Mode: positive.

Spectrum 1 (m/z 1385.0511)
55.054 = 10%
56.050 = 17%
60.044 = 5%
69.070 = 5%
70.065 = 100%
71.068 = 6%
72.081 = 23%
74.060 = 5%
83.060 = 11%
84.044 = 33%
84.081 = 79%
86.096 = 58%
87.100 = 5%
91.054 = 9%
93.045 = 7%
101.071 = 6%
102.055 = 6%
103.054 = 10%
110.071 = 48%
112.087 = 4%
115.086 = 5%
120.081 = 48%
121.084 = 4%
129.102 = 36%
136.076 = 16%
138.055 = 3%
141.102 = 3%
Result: Low-mass fragments fit 136.076 C8H10NO+, 129.102 C6H13N2O+, 120.081 C8H10N+, 110.071 C5H8N3+, 103.054 C8H7+, 102.055 C4H8NO2+, 101.071 C4H9N2O+, 93.045 C5H5N2+, 91.054 C7H7+, 86.096 C5H12N+, 84.081 C5H10N+, 84.044 C4H6NO+, 83.060 C4H7N2+, 72.081 C4H10N+, 70.065 C4H8N+, 56.050 C3H6N+, 55.054 C4H7+. No confident formula. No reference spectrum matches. RT 317 s.

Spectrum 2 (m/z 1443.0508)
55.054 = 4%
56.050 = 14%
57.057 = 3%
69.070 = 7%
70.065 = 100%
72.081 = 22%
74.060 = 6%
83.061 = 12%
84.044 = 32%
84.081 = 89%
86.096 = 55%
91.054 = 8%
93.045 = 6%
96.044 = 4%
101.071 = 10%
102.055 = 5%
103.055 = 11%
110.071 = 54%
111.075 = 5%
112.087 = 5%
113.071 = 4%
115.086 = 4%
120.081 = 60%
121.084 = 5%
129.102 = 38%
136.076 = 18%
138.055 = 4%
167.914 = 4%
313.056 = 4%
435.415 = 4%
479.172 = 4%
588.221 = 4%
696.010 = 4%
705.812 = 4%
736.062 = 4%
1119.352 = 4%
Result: Low-mass fragments fit 136.076 C8H10NO+, 129.102 C6H13N2O+, 120.081 C8H10N+, 112.087 C5H10N3+, 110.071 C5H8N3+, 103.055 C8H7+, 102.055 C4H8NO2+, 101.071 C4H9N2O+, 93.045 C5H5N2+, 91.054 C7H7+, 86.096 C5H12N+, 84.081 C5H10N+, 84.044 C4H6NO+, 83.061 C4H7N2+, 74.060 C3H8NO+, 72.081 C4H10N+, 70.065 C4H8N+, 69.070 C5H9+, 56.050 C3H6N+. No confident formula. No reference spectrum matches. RT 317 s.

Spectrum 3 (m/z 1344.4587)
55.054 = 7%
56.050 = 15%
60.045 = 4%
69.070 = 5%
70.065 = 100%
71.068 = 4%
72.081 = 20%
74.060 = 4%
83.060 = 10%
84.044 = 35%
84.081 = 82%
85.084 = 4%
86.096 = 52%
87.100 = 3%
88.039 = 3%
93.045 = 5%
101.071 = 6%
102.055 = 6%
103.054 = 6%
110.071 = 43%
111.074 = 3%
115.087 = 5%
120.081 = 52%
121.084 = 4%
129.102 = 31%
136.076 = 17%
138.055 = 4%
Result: Low-mass fragments fit 136.076 C8H10NO+, 129.102 C6H13N2O+, 120.081 C8H10N+, 115.087 C5H11N2O+, 110.071 C5H8N3+, 103.054 C8H7+, 102.055 C4H8NO2+, 101.071 C4H9N2O+, 86.096 C5H12N+, 84.081 C5H10N+, 84.044 C4H6NO+, 83.060 C4H7N2+, 72.081 C4H10N+, 70.065 C4H8N+, 56.050 C3H6N+, 55.054 C4H7+. No confident formula. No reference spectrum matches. RT 317 s.

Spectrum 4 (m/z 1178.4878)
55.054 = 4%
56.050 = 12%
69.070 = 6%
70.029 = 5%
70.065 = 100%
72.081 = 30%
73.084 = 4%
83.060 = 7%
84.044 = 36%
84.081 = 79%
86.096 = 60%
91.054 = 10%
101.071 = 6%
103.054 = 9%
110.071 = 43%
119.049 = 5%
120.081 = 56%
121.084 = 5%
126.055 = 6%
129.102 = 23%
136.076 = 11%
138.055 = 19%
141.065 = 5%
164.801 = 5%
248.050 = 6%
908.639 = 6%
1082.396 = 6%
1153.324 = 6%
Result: Low-mass fragments fit 138.055 C7H8NO2+, 136.076 C8H10NO+, 129.102 C6H13N2O+, 126.055 C6H8NO2+, 120.081 C8H10N+, 110.071 C5H8N3+, 103.054 C8H7+, 101.071 C4H9N2O+, 91.054 C7H7+, 86.096 C5H12N+, 84.081 C5H10N+, 84.044 C4H6NO+, 83.060 C4H7N2+, 72.081 C4H10N+, 70.065 C4H8N+, 70.029 C3H4NO+, 69.070 C5H9+, 56.050 C3H6N+. No confident formula. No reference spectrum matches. RT 317 s.

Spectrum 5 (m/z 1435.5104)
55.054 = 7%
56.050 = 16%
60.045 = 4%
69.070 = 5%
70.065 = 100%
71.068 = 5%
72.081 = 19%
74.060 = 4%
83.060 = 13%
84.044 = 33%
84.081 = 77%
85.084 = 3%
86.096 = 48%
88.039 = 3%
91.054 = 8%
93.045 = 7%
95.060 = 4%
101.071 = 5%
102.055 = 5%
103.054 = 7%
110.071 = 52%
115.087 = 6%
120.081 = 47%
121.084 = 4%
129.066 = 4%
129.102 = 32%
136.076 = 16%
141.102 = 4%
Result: Low-mass fragments fit 136.076 C8H10NO+, 129.102 C6H13N2O+, 120.081 C8H10N+, 115.087 C5H11N2O+, 110.071 C5H8N3+, 103.054 C8H7+, 102.055 C4H8NO2+, 93.045 C5H5N2+, 91.054 C7H7+, 86.096 C5H12N+, 84.081 C5H10N+, 84.044 C4H6NO+, 83.060 C4H7N2+, 72.081 C4H10N+, 70.065 C4H8N+, 56.050 C3H6N+, 55.054 C4H7+. No confident formula. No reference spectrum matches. RT 317 s.

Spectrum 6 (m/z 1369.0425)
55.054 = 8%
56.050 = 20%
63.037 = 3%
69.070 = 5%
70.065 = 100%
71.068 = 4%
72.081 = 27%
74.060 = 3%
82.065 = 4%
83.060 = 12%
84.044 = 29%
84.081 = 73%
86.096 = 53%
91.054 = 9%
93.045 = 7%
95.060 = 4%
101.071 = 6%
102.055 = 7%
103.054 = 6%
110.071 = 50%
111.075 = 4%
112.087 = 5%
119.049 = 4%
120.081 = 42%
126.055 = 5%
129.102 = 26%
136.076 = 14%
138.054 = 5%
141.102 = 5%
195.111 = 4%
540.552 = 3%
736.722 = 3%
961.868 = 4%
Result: Low-mass fragments fit 136.076 C8H10NO+, 129.102 C6H13N2O+, 126.055 C6H8NO2+, 120.081 C8H10N+, 110.071 C5H8N3+, 103.054 C8H7+, 102.055 C4H8NO2+, 101.071 C4H9N2O+, 93.045 C5H5N2+, 91.054 C7H7+, 86.096 C5H12N+, 84.081 C5H10N+, 84.044 C4H6NO+, 83.060 C4H7N2+, 72.081 C4H10N+, 70.065 C4H8N+, 69.070 C5H9+, 56.050 C3H6N+, 55.054 C4H7+. No confident formula. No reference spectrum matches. RT 317 s.

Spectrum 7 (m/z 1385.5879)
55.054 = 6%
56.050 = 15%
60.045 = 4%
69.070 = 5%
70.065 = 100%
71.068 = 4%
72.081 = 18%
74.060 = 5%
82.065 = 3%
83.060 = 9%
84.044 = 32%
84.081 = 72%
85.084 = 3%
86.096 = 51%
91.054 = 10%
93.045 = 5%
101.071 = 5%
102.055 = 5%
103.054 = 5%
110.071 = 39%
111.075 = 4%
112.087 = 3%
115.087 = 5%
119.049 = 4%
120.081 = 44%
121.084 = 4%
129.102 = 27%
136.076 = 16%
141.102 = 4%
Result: Low-mass fragments fit 136.076 C8H10NO+, 129.102 C6H13N2O+, 120.081 C8H10N+, 110.071 C5H8N3+, 103.054 C8H7+, 102.055 C4H8NO2+, 101.071 C4H9N2O+, 93.045 C5H5N2+, 91.054 C7H7+, 86.096 C5H12N+, 84.081 C5H10N+, 84.044 C4H6NO+, 83.060 C4H7N2+, 74.060 C3H8NO+, 72.081 C4H10N+, 70.065 C4H8N+, 56.050 C3H6N+, 55.054 C4H7+. No confident formula. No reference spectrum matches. RT 318 s.

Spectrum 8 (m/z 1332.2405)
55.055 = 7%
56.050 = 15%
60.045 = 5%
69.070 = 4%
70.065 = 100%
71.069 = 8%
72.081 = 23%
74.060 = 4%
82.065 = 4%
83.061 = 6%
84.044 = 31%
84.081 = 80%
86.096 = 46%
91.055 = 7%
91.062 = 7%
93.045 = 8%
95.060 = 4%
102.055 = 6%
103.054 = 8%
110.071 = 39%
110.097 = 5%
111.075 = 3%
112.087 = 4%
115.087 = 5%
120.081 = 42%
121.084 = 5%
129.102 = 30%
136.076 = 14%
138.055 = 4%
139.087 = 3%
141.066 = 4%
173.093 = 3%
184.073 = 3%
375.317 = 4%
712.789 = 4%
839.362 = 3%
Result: Low-mass fragments fit 136.076 C8H10NO+, 129.102 C6H13N2O+, 120.081 C8H10N+, 110.071 C5H8N3+, 103.054 C8H7+, 102.055 C4H8NO2+, 93.045 C5H5N2+, 91.055 C7H7+, 86.096 C5H12N+, 84.081 C5H10N+, 84.044 C4H6NO+, 83.061 C4H7N2+, 72.081 C4H10N+, 70.065 C4H8N+, 56.050 C3H6N+, 55.055 C4H7+. No confident formula. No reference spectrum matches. RT 318 s.

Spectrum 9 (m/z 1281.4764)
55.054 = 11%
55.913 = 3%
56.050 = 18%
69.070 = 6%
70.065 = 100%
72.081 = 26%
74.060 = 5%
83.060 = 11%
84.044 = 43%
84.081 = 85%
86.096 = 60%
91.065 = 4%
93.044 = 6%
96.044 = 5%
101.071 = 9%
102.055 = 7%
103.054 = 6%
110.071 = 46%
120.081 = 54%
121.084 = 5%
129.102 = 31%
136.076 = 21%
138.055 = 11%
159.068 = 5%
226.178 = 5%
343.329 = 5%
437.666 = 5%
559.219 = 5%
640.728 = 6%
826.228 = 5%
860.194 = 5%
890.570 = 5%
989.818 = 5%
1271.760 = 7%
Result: Low-mass fragments fit 138.055 C7H8NO2+, 136.076 C8H10NO+, 129.102 C6H13N2O+, 120.081 C8H10N+, 110.071 C5H8N3+, 103.054 C8H7+, 102.055 C4H8NO2+, 101.071 C4H9N2O+, 93.044 C5H5N2+, 86.096 C5H12N+, 84.081 C5H10N+, 84.044 C4H6NO+, 83.060 C4H7N2+, 72.081 C4H10N+, 70.065 C4H8N+, 69.070 C5H9+, 56.050 C3H6N+, 55.054 C4H7+. No confident formula. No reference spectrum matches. RT 318 s.

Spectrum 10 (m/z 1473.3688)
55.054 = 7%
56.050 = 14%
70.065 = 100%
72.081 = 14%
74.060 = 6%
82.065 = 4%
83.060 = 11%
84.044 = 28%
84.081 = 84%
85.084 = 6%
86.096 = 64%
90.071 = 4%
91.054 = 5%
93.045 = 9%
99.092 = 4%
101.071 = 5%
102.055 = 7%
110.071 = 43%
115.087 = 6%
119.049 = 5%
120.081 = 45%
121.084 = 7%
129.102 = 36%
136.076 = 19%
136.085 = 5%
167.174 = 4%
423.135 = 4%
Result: Low-mass fragments fit 136.076 C8H10NO+, 129.102 C6H13N2O+, 120.081 C8H10N+, 115.087 C5H11N2O+, 110.071 C5H8N3+, 102.055 C4H8NO2+, 101.071 C4H9N2O+, 93.045 C5H5N2+, 86.096 C5H12N+, 84.081 C5H10N+, 84.044 C4H6NO+, 83.060 C4H7N2+, 74.060 C3H8NO+, 72.081 C4H10N+, 70.065 C4H8N+, 56.050 C3H6N+, 55.054 C4H7+. No confident formula. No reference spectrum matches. RT 319 s.

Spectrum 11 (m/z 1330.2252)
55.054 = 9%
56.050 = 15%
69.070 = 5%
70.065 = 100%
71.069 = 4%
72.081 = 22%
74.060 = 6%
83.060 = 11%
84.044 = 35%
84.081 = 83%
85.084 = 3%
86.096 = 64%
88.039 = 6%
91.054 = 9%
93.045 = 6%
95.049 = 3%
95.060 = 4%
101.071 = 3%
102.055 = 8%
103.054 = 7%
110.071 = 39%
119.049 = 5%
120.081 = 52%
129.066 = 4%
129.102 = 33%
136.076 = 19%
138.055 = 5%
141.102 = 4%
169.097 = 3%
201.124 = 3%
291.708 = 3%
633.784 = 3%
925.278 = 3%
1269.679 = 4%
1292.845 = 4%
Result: Low-mass fragments fit 138.055 C7H8NO2+, 136.076 C8H10NO+, 129.102 C6H13N2O+, 120.081 C8H10N+, 110.071 C5H8N3+, 103.054 C8H7+, 102.055 C4H8NO2+, 93.045 C5H5N2+, 91.054 C7H7+, 88.039 C3H6NO2+, 86.096 C5H12N+, 84.081 C5H10N+, 84.044 C4H6NO+, 83.060 C4H7N2+, 74.060 C3H8NO+, 72.081 C4H10N+, 70.065 C4H8N+, 69.070 C5H9+, 56.050 C3H6N+, 55.054 C4H7+. No confident formula. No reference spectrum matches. RT 319 s.

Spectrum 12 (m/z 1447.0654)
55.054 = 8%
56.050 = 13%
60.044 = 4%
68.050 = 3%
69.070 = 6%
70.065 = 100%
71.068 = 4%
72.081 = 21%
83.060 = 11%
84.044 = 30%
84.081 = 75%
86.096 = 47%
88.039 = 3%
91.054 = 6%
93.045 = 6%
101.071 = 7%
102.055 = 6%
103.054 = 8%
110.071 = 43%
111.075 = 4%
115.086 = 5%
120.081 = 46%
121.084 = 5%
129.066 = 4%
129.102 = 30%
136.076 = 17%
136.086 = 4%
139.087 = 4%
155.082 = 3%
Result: Low-mass fragments fit 136.076 C8H10NO+, 129.102 C6H13N2O+, 120.081 C8H10N+, 115.086 C5H11N2O+, 110.071 C5H8N3+, 103.054 C8H7+, 102.055 C4H8NO2+, 101.071 C4H9N2O+, 93.045 C5H5N2+, 91.054 C7H7+, 86.096 C5H12N+, 84.081 C5H10N+, 84.044 C4H6NO+, 83.060 C4H7N2+, 72.081 C4H10N+, 70.065 C4H8N+, 69.070 C5H9+, 56.050 C3H6N+, 55.054 C4H7+. No confident formula. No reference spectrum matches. RT 319 s.

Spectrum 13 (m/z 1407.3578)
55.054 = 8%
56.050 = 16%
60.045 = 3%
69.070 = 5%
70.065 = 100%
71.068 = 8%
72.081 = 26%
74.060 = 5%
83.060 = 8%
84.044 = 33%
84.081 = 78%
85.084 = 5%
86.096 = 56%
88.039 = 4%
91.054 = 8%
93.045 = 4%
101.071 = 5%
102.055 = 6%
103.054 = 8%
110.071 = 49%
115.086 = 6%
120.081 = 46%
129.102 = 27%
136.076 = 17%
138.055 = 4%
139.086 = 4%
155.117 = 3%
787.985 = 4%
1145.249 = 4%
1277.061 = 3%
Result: Low-mass fragments fit 136.076 C8H10NO+, 129.102 C6H13N2O+, 120.081 C8H10N+, 115.086 C5H11N2O+, 110.071 C5H8N3+, 103.054 C8H7+, 102.055 C4H8NO2+, 91.054 C7H7+, 86.096 C5H12N+, 84.081 C5H10N+, 84.044 C4H6NO+, 83.060 C4H7N2+, 72.081 C4H10N+, 70.065 C4H8N+, 56.050 C3H6N+, 55.054 C4H7+. No confident formula. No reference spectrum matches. RT 319 s.

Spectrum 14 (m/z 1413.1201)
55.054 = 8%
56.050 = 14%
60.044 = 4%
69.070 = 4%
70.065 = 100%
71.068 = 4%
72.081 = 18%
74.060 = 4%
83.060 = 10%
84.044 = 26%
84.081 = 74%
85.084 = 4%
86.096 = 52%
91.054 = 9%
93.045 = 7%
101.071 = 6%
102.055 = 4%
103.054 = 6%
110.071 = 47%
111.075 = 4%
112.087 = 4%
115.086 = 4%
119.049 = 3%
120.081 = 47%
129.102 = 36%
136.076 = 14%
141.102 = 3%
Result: Low-mass fragments fit 136.076 C8H10NO+, 129.102 C6H13N2O+, 120.081 C8H10N+, 110.071 C5H8N3+, 103.054 C8H7+, 101.071 C4H9N2O+, 93.045 C5H5N2+, 91.054 C7H7+, 86.096 C5H12N+, 84.081 C5H10N+, 84.044 C4H6NO+, 83.060 C4H7N2+, 72.081 C4H10N+, 70.065 C4H8N+, 56.050 C3H6N+, 55.054 C4H7+. No confident formula. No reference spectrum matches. RT 319 s.

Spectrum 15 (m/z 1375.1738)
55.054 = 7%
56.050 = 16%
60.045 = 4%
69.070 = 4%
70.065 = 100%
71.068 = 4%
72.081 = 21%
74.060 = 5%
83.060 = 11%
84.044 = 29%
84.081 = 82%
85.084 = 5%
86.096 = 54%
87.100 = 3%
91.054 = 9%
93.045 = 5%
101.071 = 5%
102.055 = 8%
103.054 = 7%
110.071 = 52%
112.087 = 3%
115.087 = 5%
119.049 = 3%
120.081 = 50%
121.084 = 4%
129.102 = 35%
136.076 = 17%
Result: Low-mass fragments fit 136.076 C8H10NO+, 129.102 C6H13N2O+, 120.081 C8H10N+, 115.087 C5H11N2O+, 110.071 C5H8N3+, 103.054 C8H7+, 102.055 C4H8NO2+, 101.071 C4H9N2O+, 93.045 C5H5N2+, 91.054 C7H7+, 86.096 C5H12N+, 84.081 C5H10N+, 84.044 C4H6NO+, 83.060 C4H7N2+, 72.081 C4H10N+, 70.065 C4H8N+, 56.050 C3H6N+, 55.054 C4H7+. No confident formula. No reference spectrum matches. RT 320 s.

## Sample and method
Organism: Mus musculus
Instrument: Q Exactive
Extract: 70% methanol
Material: blood serum
Dataset: BAAT knockout mouse metabolome
